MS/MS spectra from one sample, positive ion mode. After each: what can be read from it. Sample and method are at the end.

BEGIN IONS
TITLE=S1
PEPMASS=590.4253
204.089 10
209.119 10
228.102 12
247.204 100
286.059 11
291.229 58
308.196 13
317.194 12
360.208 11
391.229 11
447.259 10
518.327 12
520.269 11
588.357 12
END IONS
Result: Ion formula probably C31H60NO9+. This scan alone may not settle the call. Elutes at 7.2 min.

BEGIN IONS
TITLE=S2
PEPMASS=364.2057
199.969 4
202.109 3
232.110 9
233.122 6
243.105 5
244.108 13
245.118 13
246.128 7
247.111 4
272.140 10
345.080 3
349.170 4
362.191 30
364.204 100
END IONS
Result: Ion formula probably C27H26N+. Elutes at 7.1 min.

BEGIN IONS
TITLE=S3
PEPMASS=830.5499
184.073 100 C5H15NO4P+
185.076 17
203.081 6
293.216 5
351.950 7
538.326 5
657.285 6
683.464 7 C38H68O8P+
778.531 10
812.529 7
812.622 5
827.955 5
828.517 7
830.546 6 C44H81NO11P+ precursor
END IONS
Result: Ion formula probably C44H81NO11P+. This scan alone may not settle the call. Confidence 0.86. Elutes at 7.6 min.

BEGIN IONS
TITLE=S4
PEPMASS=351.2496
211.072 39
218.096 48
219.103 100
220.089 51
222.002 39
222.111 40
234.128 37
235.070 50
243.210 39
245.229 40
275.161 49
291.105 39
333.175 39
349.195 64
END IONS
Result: Ion formula probably C19H36NaO4+. Another ion of the same compound would help confirm this. Elutes at 7.0 min.

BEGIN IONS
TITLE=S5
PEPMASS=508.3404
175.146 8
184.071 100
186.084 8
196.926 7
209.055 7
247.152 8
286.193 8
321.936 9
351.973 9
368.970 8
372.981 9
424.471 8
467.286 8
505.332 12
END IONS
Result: The ion is C25H51NO7P+. This scan alone may not settle the call. Elutes at 6.4 min.

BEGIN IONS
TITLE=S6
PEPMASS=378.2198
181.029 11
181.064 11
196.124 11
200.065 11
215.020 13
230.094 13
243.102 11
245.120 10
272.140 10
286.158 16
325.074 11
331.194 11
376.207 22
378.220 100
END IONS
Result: Ion formula probably C28H28N+. This scan alone may not settle the call. Elutes at 6.4 min.

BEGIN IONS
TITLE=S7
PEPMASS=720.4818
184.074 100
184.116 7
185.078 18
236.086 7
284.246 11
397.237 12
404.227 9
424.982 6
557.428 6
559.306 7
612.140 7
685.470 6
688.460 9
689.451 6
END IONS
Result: The ion is C37H71NO10P+. This scan alone may not settle the call. Elutes at 7.6 min.

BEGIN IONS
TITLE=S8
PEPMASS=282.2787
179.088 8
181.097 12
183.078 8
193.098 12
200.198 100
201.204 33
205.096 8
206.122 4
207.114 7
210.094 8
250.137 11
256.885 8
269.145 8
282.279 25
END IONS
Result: Ion formula probably C18H36NO+. Some main peaks are unassigned, so the spectrum may be mixed. Elutes at 7.8 min.

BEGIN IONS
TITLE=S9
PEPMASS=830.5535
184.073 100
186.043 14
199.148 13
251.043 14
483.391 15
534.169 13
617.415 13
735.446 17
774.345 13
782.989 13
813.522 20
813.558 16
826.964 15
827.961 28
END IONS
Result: Ion formula probably C44H81NO11P+. Elutes at 7.1 min.

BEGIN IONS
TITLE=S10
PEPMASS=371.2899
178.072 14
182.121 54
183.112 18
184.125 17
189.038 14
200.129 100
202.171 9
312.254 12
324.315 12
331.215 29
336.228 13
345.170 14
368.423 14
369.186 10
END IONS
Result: Ion formula probably C20H39N2O4+. Another ion of the same compound would help confirm this. Some main peaks are unassigned, so the spectrum may be mixed. Elutes at 7.5 min.

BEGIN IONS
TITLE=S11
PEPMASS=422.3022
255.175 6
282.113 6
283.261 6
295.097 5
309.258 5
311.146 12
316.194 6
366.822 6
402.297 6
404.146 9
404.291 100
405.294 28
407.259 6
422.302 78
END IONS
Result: Neutral losses: H2O to 404.291. Ranked ion formulas (unconfirmed): C23H40N3O4+, score 0.11. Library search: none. Elutes at 8.2 min.

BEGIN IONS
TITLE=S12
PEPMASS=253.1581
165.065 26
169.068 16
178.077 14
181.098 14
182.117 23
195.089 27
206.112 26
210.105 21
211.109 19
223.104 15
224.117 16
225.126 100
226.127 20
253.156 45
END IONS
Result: The ion is C18H21O+. This scan alone may not settle the call. Some main peaks are unassigned, so the spectrum may be mixed. Elutes at 7.7 min.

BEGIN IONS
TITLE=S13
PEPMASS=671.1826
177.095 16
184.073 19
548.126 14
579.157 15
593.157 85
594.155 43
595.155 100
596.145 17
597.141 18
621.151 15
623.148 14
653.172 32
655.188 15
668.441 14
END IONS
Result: Neutral losses: H2O to 653.172. Ranked ion formulas (unconfirmed): C29H34F2N2O12P+, score 0.50. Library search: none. Elutes at 7.3 min.

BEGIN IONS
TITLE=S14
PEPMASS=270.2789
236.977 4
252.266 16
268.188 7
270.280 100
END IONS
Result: Ion formula probably C17H36NO+. Elutes at 8.1 min.

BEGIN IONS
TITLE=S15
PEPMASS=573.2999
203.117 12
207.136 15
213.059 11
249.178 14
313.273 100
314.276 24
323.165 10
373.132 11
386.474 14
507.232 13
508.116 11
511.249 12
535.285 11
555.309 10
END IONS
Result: Ion formula probably C25H50O12P+. This scan alone may not settle the call. Elutes at 6.3 min.

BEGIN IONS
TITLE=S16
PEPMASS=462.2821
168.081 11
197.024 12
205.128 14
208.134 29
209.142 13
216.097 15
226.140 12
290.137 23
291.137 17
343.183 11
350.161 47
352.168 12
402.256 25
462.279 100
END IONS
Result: No formula scored well. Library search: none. Elutes at 7.5 min.

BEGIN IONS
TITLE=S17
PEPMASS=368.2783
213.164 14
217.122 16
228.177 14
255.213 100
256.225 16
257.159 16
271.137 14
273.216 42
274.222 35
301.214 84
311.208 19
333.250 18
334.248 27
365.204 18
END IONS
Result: Ion formula probably C21H38NO4+. Elutes at 6.7 min.

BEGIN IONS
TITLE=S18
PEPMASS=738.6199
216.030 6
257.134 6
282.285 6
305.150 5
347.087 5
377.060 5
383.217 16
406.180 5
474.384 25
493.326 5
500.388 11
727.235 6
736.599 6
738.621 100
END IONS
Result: Ion formula probably C44H84NO7+. This scan alone may not settle the call. Elutes at 7.7 min.

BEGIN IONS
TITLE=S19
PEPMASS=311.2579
182.167 8
183.137 100 C11H19O2+
183.173 8
183.205 8
184.152 12
222.151 8
251.240 16
252.241 7
267.149 7
309.141 4
309.299 6
END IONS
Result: Ion formula probably C19H35O3+. This scan alone may not settle the call. Confidence 0.90. Elutes at 8.1 min.
Structure candidates for C19H34O3 [M+H]+, most likely first: 0.22 5-heptyl-4-oct-1-en-3-yloxyoxolan-2-one, C=CC(CCCCC)OC1CC(=O)OC1CCCCCCC; 0.06 16-oxoheptadec-9-en-5-yl acetate, CCCCC(CCCC=CCCCCCC(C)=O)OC(C)=O; 0.72 something else

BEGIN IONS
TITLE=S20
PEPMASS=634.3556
214.160 21 C15H20N+
242.163 23
260.164 55 C16H22NO2+
278.194 22 C9H24N7O3+
380.208 41
462.221 31
514.316 23 C28H42N4O5+•
515.317 25 C23H43N6O7+
555.235 40
574.332 98 C28H44N7O6+ (C2H4O2 lost)
575.348 30
577.242 22
631.429 40
634.356 100 C30H48N7O8+ precursor
END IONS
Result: Ion formula probably C30H48N7O8+. The call may need more than this one scan. Confidence 0.61. Elutes at 7.7 min.

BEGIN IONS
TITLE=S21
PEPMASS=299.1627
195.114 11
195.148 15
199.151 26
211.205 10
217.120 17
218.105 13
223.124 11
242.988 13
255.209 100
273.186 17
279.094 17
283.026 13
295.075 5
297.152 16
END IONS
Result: Ion formula probably C17H24NaO3+. Another ion of the same compound would help confirm this. Some main peaks are unassigned, so the spectrum may be mixed. Elutes at 6.8 min.

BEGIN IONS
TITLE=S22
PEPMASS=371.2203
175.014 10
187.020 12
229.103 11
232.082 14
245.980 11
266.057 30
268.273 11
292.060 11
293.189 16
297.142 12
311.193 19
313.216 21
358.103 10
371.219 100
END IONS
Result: Ion formula probably C21H32NaO4+. Another ion of the same compound would help confirm this. Elutes at 6.4 min.

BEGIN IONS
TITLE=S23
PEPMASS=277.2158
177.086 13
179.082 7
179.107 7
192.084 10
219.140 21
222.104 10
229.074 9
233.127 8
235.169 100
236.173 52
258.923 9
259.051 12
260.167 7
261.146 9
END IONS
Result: Ion formula probably C18H29O2+. Elutes at 6.8 min.

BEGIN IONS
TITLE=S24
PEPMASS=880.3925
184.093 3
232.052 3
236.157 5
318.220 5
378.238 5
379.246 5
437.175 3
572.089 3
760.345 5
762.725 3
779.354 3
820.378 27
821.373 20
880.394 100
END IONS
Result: Ion formula probably C40H63O21+. What was isolated is the M+1 isotope of that ion. Elutes at 6.3 min.

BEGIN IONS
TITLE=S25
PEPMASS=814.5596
184.073 100 C5H15NO4P+
184.122 8
185.069 15 C8H11NO4+•
259.213 7
354.127 8
364.078 8 C13H19NO9P+
508.314 9
509.321 10 C25H50O8P+
548.011 8
655.827 7
740.602 8
778.537 14 C44H77NO8P+ (2 H2O lost)
805.443 8
810.397 10
END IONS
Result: Ion formula probably C44H81NO10P+. Likely class: Glycerophospholipids. Confidence 0.88. Elutes at 7.5 min.

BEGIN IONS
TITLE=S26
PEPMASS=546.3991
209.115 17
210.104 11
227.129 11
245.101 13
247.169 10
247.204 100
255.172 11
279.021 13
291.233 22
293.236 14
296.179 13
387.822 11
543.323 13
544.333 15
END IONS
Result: Ion formula probably C29H56NO8+. This scan alone may not settle the call. Elutes at 7.2 min.

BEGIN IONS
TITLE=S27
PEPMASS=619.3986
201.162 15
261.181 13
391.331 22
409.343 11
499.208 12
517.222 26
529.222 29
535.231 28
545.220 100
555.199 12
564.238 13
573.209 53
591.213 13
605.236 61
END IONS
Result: Ion formula probably C39H55O6+. Some main peaks are unassigned, so the spectrum may be mixed. Elutes at 7.5 min.

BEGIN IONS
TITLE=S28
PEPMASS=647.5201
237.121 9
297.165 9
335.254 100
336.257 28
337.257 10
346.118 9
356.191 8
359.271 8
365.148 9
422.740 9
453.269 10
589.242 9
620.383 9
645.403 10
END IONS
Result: Ranked ion formulas (unconfirmed): C35H71N2O8+, score 0.23. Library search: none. Elutes at 7.9 min.

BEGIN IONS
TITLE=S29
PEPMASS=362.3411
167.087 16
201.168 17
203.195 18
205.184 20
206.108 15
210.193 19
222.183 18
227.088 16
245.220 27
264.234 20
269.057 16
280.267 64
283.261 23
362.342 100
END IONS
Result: Ion formula probably C24H44NO+. Some main peaks are unassigned, so the spectrum may be mixed. Elutes at 7.7 min.

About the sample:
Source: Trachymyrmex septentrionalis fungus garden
Mass spectrometer: maXis
Study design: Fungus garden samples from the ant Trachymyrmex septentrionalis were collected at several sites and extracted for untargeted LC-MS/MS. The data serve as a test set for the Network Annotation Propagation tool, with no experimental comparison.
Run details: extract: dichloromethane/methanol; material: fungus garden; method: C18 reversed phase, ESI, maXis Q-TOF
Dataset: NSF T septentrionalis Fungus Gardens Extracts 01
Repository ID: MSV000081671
